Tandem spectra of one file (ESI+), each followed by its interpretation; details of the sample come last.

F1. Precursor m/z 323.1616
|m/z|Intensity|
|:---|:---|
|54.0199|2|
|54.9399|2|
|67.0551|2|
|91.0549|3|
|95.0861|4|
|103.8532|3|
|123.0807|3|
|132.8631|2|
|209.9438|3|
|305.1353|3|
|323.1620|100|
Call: Ion formula C19H24NaO3+; adduct and structure open. Another ion of the same compound would help confirm this.

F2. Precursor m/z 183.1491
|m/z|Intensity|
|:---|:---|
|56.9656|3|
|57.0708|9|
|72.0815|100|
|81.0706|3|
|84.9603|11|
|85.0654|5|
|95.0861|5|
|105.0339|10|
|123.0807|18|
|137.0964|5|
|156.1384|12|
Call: Ion formula C10H19N2O+; adduct and structure open.
Possible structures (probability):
Valrocemide, CCCC(CCC)C(=O)NCC(N)=O as [M+H-H2O]+, p=23%
N-(1-cyanobutyl)pentanamide, CCCCC(=O)NC(C#N)CCC as [M+H]+, p=6%
none of these, p=71%
Peak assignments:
156.1384 C9H18NO+ loss of HCN
137.0964 C9H13O+ loss of CH6N2
123.0807 C8H11O+ loss of C2H8N2
95.0861 C7H11+ loss of C3H8N2O
85.0654 C5H9O+ loss of C5H10N2
72.0815 C4H10N+ loss of C6H9NO
57.0708 C4H9+ loss of C6H10N2O

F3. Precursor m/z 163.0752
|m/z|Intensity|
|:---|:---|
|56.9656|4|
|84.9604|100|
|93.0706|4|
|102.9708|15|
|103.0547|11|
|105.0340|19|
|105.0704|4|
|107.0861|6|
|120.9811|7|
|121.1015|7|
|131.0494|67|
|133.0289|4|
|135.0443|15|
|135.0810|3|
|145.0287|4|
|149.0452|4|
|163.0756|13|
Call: Ion C10H11O2+, likely [M+H]+ of C10H10O2; structure open.

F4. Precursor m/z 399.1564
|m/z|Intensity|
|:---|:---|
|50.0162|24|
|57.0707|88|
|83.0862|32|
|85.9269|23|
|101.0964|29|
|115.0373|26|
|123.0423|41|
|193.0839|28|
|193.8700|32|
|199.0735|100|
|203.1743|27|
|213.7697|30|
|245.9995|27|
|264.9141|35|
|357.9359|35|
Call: Ion formula C21H28KO5+; adduct and structure open. Another ion of the same compound would help confirm this.

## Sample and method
Instrument: Q Exactive
Preparation in this study: Chemical standards in plate wells, analysed by LC-MS/MS on a Q Exactive.
Run details: run type: standard; material: chemical standards (plate 2); method: Q Exactive, re-run after instrument repair
Data set: MSMS-Chooser - GNPS00002 CORRECT
